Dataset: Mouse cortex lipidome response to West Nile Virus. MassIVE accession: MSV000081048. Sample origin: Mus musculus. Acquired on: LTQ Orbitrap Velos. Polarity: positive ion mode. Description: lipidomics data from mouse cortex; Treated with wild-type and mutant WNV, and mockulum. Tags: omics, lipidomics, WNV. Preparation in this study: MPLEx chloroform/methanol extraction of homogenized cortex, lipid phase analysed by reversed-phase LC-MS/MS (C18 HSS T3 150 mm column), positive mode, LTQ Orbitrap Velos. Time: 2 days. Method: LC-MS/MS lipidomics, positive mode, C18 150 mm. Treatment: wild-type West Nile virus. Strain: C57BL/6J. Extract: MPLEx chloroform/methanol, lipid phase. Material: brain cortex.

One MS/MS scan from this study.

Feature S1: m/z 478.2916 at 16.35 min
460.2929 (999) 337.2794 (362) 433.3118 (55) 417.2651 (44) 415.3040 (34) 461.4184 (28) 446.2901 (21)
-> Best ion formula, uncertain: C23H45NO7P+.
